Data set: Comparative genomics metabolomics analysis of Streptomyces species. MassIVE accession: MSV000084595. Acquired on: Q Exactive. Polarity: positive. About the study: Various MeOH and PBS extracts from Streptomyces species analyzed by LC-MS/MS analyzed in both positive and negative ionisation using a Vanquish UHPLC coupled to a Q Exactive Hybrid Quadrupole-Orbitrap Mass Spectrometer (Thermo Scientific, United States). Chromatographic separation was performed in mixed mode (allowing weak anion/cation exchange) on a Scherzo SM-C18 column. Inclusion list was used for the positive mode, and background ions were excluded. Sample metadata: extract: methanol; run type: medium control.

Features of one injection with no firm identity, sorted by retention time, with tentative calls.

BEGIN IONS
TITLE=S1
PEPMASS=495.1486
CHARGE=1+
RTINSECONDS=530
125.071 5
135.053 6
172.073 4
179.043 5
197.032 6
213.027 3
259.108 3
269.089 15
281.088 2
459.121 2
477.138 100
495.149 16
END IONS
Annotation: Formula candidates: C22H24N4NaO8+ (96% of fragment height).

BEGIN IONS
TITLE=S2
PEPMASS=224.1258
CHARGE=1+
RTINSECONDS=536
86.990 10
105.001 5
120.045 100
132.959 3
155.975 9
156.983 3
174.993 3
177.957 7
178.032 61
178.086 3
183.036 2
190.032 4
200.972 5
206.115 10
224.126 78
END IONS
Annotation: Ion formula C10H19NNaO3+; adduct and structure open. Another ion of the same compound would help confirm this.

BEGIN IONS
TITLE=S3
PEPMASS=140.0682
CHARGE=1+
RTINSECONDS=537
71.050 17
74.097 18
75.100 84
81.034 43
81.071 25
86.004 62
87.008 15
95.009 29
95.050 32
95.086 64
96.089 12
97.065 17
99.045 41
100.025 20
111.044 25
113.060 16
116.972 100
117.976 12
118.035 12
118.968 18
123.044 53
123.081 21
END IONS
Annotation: Not annotated.

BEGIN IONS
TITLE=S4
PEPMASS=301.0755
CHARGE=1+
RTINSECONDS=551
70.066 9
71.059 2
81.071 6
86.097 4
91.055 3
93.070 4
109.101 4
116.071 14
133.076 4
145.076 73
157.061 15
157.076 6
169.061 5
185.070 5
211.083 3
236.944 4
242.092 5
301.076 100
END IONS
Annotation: Small ions: 145.076 C9H9N2+, 133.076 C8H9N2+, 109.101 C8H13+, 93.070 C7H9+, 86.097 C5H12N+.

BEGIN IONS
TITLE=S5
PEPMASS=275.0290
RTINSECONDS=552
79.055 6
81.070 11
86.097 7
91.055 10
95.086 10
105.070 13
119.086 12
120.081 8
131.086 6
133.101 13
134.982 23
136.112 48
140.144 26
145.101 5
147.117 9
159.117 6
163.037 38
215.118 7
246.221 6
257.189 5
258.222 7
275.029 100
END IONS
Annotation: No annotation.

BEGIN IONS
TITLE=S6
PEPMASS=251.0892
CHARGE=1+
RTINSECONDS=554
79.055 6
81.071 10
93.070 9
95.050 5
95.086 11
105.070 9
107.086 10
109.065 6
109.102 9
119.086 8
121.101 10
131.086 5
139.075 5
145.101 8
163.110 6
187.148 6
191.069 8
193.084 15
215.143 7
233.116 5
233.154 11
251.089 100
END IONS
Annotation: Losses from the precursor: C2H4O2 to 191.069. Tentative composition C11H16NaO5+. Another ion of the same compound would help confirm this. Confidence 0.83.

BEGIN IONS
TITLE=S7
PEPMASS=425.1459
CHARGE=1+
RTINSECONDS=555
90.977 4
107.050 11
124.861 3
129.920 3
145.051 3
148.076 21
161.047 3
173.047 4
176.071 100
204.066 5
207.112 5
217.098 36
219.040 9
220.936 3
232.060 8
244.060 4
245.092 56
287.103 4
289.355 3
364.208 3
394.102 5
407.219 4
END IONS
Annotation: Fragments: 245.092 C13H13N2O3+, 219.040 C10H7N2O4+, 217.098 C12H13N2O2+, 176.071 C10H10NO2+, 148.076 C9H10NO+, 107.050 C7H7O+. Likely formula C21H20N4O6 ([M+H]+, ion C21H21N4O6+). Confidence 0.81.

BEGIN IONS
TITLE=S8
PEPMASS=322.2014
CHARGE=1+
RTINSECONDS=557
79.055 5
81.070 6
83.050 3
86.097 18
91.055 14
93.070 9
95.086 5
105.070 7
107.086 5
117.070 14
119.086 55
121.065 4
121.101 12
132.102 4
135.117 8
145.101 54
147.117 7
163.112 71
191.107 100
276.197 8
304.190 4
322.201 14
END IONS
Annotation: Fragment formulas: 191.107 C12H15O2+, 163.112 C11H15O+, 145.101 C11H13+, 119.086 C9H11+. Likely CFA-L-isoleucine, CCC1C=C(C(=O)NC(C(=O)O)C(C)CC)C2CCC(=O)C2C1 or a close isomer (C18H27NO4, [M+H]+). Confidence 0.71.
Possible structures for C18H27NO4 [M+H]+ (probability): CFA-L-isoleucine, CCC1C=C(C(=O)NC(C(=O)O)C(C)CC)C2CCC(=O)C2C1 0.44; other 0.56

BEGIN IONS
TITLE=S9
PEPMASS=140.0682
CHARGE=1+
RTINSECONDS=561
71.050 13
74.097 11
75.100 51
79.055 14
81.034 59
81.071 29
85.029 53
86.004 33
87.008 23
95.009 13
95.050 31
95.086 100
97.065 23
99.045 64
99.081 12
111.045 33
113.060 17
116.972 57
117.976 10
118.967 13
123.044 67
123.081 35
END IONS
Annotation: No confident match or formula.

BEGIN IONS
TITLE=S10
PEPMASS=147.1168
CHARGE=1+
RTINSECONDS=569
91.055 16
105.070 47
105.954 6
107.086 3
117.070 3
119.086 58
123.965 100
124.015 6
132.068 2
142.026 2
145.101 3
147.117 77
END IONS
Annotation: Losses from the precursor: C2H4 to 119.086, C3H6 to 105.070, C4H8 to 91.055. Fragments: 119.086 C9H11+, 105.070 C8H9+, 91.055 C7H7+. Tentative composition C11H15+. Confidence 0.89.

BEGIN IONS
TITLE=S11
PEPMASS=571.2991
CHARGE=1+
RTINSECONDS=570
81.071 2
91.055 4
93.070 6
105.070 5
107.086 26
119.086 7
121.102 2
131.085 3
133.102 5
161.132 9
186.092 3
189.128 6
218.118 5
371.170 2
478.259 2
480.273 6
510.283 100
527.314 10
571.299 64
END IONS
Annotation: [M+Na]+ of C29H44N2O8; a weak lead is COC1CCC=C(C)C(=O)Nc2cc(O)c(C)c(c2)C(O)C(C)CC(OC)C(O)C(C)C=C(C)C1OC(N)=O or something close to it. Confidence 0.51.

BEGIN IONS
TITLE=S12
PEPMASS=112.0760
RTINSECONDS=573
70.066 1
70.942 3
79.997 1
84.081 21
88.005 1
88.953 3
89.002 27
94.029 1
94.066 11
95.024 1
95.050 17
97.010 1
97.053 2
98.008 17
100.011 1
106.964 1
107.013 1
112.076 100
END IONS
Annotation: Losses from the precursor: NH3 to 95.050, H2O to 94.066, CO to 84.081. Main product ions: 95.050 C6H7O+, 94.066 C6H8N+, 84.081 C5H10N+, 70.066 C4H8N+. Tentative composition C6H10NO+.

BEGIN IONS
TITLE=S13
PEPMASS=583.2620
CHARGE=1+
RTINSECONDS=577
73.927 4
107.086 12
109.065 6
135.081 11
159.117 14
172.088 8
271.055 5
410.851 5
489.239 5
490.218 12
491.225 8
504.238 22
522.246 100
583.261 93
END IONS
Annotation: Ion formula C29H40N2NaO9+; adduct and structure open.

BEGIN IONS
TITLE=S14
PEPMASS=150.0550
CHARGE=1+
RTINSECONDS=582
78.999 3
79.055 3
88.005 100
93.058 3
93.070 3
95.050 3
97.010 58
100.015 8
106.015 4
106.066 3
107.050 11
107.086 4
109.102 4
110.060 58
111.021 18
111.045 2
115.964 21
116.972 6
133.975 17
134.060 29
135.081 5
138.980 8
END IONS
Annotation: Losses from the precursor: HNCO to 107.050. Tentative composition C8H8NO2+. Much of the strong signal is not assigned to this ion.

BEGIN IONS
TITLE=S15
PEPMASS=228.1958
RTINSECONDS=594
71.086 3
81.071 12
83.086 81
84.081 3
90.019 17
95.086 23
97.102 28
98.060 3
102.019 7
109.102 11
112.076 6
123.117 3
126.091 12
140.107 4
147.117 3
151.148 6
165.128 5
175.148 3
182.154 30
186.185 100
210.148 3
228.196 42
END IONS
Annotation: Losses from the precursor: C2H2O to 186.185, C2H6O to 182.154. Fragments: 186.185 C11H24NO+, 182.154 C11H20NO+, 83.086 C6H11+. Likely formula C13H25NO2 ([M+H]+, ion C13H26NO2+). Confidence 0.84.

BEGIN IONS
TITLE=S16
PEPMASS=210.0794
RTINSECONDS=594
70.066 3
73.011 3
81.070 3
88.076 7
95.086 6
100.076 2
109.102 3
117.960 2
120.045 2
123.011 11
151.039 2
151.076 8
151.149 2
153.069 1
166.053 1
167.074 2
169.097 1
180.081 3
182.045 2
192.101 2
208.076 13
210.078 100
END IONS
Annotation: Losses from the precursor: HNCO to 167.074. Small ions: 100.076 C5H10NO+, 95.086 C7H11+, 88.076 C4H10NO+, 81.070 C6H9+.

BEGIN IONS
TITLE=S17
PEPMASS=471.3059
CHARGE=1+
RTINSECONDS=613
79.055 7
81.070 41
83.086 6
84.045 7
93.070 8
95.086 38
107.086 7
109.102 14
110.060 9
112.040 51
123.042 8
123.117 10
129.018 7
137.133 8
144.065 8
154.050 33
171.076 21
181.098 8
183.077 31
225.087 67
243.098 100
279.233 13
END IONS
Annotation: Small ions: 171.076 C7H11N2O3+, 154.050 C7H8NO3+, 123.117 C9H15+, 112.040 C5H6NO2+, 110.060 C6H8NO+, 109.102 C8H13+, 95.086 C7H11+, 81.070 C6H9+.

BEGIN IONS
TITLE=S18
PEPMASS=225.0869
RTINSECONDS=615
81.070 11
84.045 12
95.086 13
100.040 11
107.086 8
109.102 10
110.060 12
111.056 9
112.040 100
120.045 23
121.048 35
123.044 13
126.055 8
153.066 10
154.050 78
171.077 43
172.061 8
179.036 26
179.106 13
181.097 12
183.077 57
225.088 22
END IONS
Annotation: Losses from the precursor: C2H2O to 183.077, CO2 to 181.097. Peaks explained: 183.077 C8H11N2O3+, 154.050 C7H8NO3+, 112.040 C5H6NO2+. Likely formula C10H12N2O4 ([M+H]+, ion C10H13N2O4+). Confidence 0.79.

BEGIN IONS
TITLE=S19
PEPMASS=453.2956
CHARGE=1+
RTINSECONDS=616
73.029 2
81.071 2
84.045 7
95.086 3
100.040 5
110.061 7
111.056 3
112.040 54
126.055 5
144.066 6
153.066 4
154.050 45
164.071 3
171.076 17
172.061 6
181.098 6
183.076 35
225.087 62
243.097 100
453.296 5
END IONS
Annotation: Fragments: 243.097 C10H15N2O5+, 225.087 C10H13N2O4+, 183.076 C8H11N2O3+, 171.076 C7H11N2O3+, 154.050 C7H8NO3+, 112.040 C5H6NO2+. Tentative composition C24H41N2O6+. Confidence 0.57.

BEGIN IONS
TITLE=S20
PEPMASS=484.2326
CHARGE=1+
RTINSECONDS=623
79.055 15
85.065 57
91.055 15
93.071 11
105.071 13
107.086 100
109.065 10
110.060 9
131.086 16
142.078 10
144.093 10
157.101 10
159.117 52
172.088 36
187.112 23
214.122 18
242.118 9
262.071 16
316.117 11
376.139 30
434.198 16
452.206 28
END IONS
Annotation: Fragments: 376.139 C19H22NO7+, 214.122 C14H16NO+, 187.112 C13H15O+, 159.117 C12H15+, 107.086 C8H11+, 85.065 C5H9O+. Tentative composition C27H34NO7+. Confidence 0.79.

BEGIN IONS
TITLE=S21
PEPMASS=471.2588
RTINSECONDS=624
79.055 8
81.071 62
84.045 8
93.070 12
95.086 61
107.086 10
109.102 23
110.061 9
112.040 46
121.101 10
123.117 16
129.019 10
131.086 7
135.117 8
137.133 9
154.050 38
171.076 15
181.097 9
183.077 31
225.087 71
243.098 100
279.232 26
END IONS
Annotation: Small ions: 171.076 C7H11N2O3+, 154.050 C7H8NO3+, 129.019 C5H5O4+, 123.117 C9H15+, 112.040 C5H6NO2+, 109.102 C8H13+, 95.086 C7H11+, 93.070 C7H9+.

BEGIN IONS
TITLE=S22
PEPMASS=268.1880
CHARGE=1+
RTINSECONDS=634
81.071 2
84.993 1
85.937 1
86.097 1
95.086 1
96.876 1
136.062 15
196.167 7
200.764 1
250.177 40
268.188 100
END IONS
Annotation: Losses from the precursor: H2O to 250.177. Small ions: 136.062 C5H6N5+. Commonly read as 136.062 (protonated adenine), though other structures fit.
